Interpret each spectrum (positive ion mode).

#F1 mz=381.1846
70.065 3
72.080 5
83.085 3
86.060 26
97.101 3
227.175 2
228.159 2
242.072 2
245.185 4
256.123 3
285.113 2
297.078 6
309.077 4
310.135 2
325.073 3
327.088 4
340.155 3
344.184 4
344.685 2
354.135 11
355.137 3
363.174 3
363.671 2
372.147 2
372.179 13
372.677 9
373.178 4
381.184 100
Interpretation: Neutral losses: H2O to 363.174. Small ions: 97.101 C7H13+, 86.060 C4H8NO+, 83.085 C6H11+, 72.080 C4H10N+, 70.065 C4H8N+. Observed at 3.5 min.

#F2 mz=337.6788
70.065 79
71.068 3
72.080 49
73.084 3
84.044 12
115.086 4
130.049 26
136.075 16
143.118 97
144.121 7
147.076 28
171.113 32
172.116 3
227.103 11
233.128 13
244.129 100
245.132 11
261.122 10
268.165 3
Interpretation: Small ions: 130.049 C5H8NO3+, 84.044 C4H6NO+, 72.080 C4H10N+, 70.065 C4H8N+. Possible markers: 70.065 (proline immonium). Observed at 3.5 min.

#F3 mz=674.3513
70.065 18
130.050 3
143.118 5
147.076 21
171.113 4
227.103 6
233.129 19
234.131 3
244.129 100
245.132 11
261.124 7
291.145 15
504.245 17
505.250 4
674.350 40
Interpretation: Tentatively CC(N)C(=O)NC(C(=O)N1CCCC1C(=O)NC(Cc1ccc(O)cc1)C(=O)N1CCCC1C(=O)NC(CCC(N)=O)C(=O)O)C(C)C or a related isomer (C32H47N7O9, [M+H]+). Class: Carboxylic acids and derivatives. Estimated probability 0.54. Observed at 3.3 min.
Chance of each structure for C32H47N7O9 [M+H]+: CC(N)C(=O)NC(C(=O)N1CCCC1C(=O)NC(Cc1ccc(O)cc1)C(=O)N1CCCC1C(=O)NC(CCC(N)=O)C(=O)O)C(C)C 0.54 | not listed 0.46

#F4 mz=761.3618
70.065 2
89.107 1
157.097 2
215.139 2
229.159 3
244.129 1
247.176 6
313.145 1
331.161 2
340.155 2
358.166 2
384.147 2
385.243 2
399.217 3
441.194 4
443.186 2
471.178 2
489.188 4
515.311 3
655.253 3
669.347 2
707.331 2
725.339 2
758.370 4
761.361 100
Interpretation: Neutral losses: 2 H2O to 725.339, 3 H2O to 707.331. Small ions: 157.097 C7H13N2O2+, 89.107 C4H13N2+, 70.065 C4H8N+. Possible markers: 70.065 (proline immonium). Observed at 3.4 min.

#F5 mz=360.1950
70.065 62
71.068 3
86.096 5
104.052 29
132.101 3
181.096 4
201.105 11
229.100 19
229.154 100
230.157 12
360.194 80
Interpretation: C16H30N3O4S+; most likely C16H29N3O4S as [M+H]+. No structure assigned. Class: Carboxylic acids and derivatives. Estimated probability 0.89. Observed at 3.5 min.
Chance of each structure for C16H29N3O4S [M+H]+: Met-Pro-Leu, CSCCC(N)C(=O)N1CCCC1C(=O)NC(CC(C)C)C(=O)O 0.20 | Met-Pro-Ile, CCC(C)C(NC(=O)C1CCCN1C(=O)C(N)CCSC)C(=O)O 0.17 | not listed 0.63

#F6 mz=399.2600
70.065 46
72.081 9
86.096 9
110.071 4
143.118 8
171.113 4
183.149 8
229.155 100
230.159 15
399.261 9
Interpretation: Tentatively CCC(C)C(NC(=O)C1CCCN1C(=O)C(NC(=O)C(C)N)C(C)C)C(=O)O or a related isomer (C19H34N4O5, [M+H]+). Estimated probability 0.52. Observed at 3.3 min.
Chance of each structure for C19H34N4O5 [M+H]+: CCC(C)C(NC(=O)C1CCCN1C(=O)C(NC(=O)C(C)N)C(C)C)C(=O)O 0.36 | CC(C)CC(NC(=O)C1CCCN1C(=O)C(NC(=O)C(C)N)C(C)C)C(=O)O (in silico) 0.03 | not listed 0.61

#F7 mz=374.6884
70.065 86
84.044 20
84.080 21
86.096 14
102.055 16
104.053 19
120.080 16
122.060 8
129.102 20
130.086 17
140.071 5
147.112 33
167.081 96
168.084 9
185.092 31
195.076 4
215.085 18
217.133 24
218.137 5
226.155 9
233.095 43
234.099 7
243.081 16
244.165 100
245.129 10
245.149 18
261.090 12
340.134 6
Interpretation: Small ions: 167.081 C8H11N2O2+, 147.112 C6H15N2O2+, 84.080 C5H10N+, 84.044 C4H6NO+, 70.065 C4H8N+. Possible markers: 84.080 (lysine or pipecolate immonium), 84.044 (glutamate or glutamine fragment), 70.065 (proline immonium). Observed at 3.5 min.

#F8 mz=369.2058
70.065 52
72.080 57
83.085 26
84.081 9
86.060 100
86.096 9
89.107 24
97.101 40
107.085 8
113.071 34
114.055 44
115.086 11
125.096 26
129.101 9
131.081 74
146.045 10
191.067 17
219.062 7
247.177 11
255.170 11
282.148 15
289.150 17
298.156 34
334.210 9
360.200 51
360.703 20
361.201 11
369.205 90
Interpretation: Small ions: 131.081 C5H11N2O2+, 114.055 C5H8NO2+, 86.060 C4H8NO+, 72.080 C4H10N+, 70.065 C4H8N+. Possible markers: 70.065 (proline immonium). Observed at 3.4 min.

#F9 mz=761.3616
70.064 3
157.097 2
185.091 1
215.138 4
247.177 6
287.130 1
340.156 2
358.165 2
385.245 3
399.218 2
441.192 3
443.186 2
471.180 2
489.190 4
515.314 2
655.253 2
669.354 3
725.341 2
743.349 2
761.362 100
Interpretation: Neutral losses: H2O to 743.349, 2 H2O to 725.341. Small ions: 157.097 C7H13N2O2+. Observed at 3.4 min.

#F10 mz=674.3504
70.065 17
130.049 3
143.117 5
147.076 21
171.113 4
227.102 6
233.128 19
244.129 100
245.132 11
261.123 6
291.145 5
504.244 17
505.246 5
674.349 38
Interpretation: Tentatively CC(N)C(=O)NC(C(=O)N1CCCC1C(=O)NC(Cc1ccc(O)cc1)C(=O)N1CCCC1C(=O)NC(CCC(N)=O)C(=O)O)C(C)C or a related isomer (C32H47N7O9, [M+H]+). Estimated probability 0.55. Observed at 3.4 min.
Chance of each structure for C32H47N7O9 [M+H]+: CC(N)C(=O)NC(C(=O)N1CCCC1C(=O)NC(Cc1ccc(O)cc1)C(=O)N1CCCC1C(=O)NC(CCC(N)=O)C(=O)O)C(C)C 0.55 | not listed 0.45

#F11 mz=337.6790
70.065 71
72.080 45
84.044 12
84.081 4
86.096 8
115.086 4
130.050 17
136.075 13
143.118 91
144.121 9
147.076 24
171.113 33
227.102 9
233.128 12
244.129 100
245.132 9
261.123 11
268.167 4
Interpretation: Small ions: 136.075 C8H10NO+, 130.050 C5H8NO3+, 84.044 C4H6NO+, 72.080 C4H10N+, 70.065 C4H8N+. Possible markers: 70.065 (proline immonium). Observed at 3.3 min.

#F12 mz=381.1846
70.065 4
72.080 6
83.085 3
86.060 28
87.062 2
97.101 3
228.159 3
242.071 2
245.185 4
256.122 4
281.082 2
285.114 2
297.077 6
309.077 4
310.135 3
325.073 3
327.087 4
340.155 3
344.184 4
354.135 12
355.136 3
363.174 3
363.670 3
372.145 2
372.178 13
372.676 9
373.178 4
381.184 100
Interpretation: Neutral losses: H2O to 363.174. Small ions: 97.101 C7H13+, 86.060 C4H8NO+, 83.085 C6H11+, 72.080 C4H10N+, 70.065 C4H8N+. Observed at 3.5 min.

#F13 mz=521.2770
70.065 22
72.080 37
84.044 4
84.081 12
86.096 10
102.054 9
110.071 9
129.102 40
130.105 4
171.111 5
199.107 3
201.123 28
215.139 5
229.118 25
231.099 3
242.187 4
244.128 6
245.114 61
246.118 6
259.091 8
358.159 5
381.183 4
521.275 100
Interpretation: Small ions: 129.102 C6H13N2O+, 86.096 C5H12N+, 84.081 C5H10N+, 72.080 C4H10N+, 70.065 C4H8N+. Possible markers: 86.096 (leucine or isoleucine immonium), 84.081 (lysine or pipecolate immonium), 70.065 (proline immonium). Observed at 3.4 min.

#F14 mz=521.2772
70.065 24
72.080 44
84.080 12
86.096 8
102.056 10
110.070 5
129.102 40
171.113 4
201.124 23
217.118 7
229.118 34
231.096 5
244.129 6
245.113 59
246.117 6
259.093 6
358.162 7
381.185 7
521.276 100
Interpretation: Small ions: 129.102 C6H13N2O+, 86.096 C5H12N+, 84.080 C5H10N+, 72.080 C4H10N+, 70.065 C4H8N+. Possible markers: 84.080 (lysine or pipecolate immonium), 70.065 (proline immonium). Observed at 3.4 min.

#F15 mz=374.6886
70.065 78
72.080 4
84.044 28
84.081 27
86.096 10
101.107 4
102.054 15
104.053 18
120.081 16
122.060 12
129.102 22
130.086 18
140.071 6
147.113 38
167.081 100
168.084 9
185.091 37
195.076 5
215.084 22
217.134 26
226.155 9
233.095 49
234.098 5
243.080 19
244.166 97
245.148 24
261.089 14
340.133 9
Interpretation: Small ions: 167.081 C8H11N2O2+, 147.113 C6H15N2O2+, 84.081 C5H10N+, 84.044 C4H6NO+, 70.065 C4H8N+. Possible markers: 84.081 (lysine or pipecolate immonium), 84.044 (glutamate or glutamine fragment), 70.065 (proline immonium). Observed at 3.5 min.

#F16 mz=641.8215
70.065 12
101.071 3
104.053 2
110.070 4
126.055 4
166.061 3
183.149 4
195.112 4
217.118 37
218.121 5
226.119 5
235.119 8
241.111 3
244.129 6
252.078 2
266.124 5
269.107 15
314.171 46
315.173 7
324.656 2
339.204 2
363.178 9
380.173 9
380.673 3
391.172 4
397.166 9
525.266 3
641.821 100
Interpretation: Small ions: 126.055 C6H8NO2+, 110.070 C5H8N3+, 101.071 C4H9N2O+, 70.065 C4H8N+. Possible markers: 70.065 (proline immonium). Observed at 3.4 min.

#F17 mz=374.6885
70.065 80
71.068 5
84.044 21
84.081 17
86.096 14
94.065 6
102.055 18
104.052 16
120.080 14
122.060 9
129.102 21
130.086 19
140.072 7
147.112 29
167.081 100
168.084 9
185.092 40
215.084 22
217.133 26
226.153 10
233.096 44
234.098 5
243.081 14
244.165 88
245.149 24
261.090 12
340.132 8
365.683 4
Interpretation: Small ions: 167.081 C8H11N2O2+, 147.112 C6H15N2O2+, 129.102 C6H13N2O+, 84.044 C4H6NO+, 70.065 C4H8N+. Possible markers: 84.044 (glutamate or glutamine fragment), 70.065 (proline immonium). Observed at 3.5 min.

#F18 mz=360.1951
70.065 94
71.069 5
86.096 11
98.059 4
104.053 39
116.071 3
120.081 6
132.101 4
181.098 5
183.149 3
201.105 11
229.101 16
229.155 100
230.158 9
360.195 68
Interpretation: Assigned ions: 229.155 C11H21N2O3+, 201.105 C9H17N2OS+, 120.081 C8H10N+, 104.053 C4H10NS+, 86.096 C5H12N+, 70.065 C4H8N+. C16H30N3O4S+; most likely C16H29N3O4S as [M+H]+. No structure assigned. Estimated probability 0.89. Observed at 3.4 min.
Chance of each structure for C16H29N3O4S [M+H]+: Met-Pro-Leu, CSCCC(N)C(=O)N1CCCC1C(=O)NC(CC(C)C)C(=O)O 0.20 | Met-Pro-Ile, CCC(C)C(NC(=O)C1CCCN1C(=O)C(N)CCSC)C(=O)O 0.17 | not listed 0.63

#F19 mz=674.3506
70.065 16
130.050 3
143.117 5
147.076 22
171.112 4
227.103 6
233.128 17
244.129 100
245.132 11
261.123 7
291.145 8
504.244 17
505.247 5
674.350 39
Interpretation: Tentatively CC(N)C(=O)NC(C(=O)N1CCCC1C(=O)NC(Cc1ccc(O)cc1)C(=O)N1CCCC1C(=O)NC(CCC(N)=O)C(=O)O)C(C)C or a related isomer (C32H47N7O9, [M+H]+). Class: Carboxylic acids and derivatives. Estimated probability 0.55. Observed at 3.4 min.
Chance of each structure for C32H47N7O9 [M+H]+: CC(N)C(=O)NC(C(=O)N1CCCC1C(=O)NC(Cc1ccc(O)cc1)C(=O)N1CCCC1C(=O)NC(CCC(N)=O)C(=O)O)C(C)C 0.55 | not listed 0.45

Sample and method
Sample origin: Burkholderia cenocepacia
MS platform: impact II
Medium: M9 minimal medium
Strain: J2315
Method: positive mode, impact II
Extract: C18 SPE
Dataset: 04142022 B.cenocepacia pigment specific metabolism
